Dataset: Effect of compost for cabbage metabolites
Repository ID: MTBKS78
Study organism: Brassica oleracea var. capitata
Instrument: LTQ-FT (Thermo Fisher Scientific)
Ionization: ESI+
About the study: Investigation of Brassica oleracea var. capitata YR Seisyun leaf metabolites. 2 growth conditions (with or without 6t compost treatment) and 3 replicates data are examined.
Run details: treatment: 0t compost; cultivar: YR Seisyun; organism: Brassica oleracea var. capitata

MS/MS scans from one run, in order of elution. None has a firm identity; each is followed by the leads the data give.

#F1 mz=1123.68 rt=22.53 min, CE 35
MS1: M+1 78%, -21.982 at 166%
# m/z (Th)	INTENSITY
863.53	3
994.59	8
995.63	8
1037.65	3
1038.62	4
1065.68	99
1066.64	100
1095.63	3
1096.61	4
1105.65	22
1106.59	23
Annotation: Best ion formula, uncertain: C60H92N8NaO11+. The call may need more than this one scan. (p = 0.64).
Possible structures for C60H92N8O11 [M+Na]+ (probability): 0.40 Aureobasidin A, CCC(C)C1NC(=O)C2CCCN2C(=O)C(Cc2ccccc2)N(C)C(=O)C(Cc2ccccc2)NC(=O)C(C(C)C)N(C)C(=O)C(C(C)CC)OC(=O)C(C(C)(C)O)N(C)C(=O)C(CC(C)C)NC(=O)C(C(C)C)N(C)C1=O | 0.60 other

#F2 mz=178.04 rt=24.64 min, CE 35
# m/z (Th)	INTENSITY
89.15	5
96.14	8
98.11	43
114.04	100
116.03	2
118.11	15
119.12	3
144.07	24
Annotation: Best ion formula, uncertain: C6H12NOS2+. The call may need more than this one scan.

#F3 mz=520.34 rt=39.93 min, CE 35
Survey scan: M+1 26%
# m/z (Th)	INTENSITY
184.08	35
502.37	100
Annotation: Best ion formula, uncertain: C26H51NO7P+. The call may need more than this one scan.

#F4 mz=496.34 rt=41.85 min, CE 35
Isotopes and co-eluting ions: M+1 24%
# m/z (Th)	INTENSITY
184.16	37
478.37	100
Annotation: Best ion formula, uncertain: C24H51NO7P+. The call may need more than this one scan.
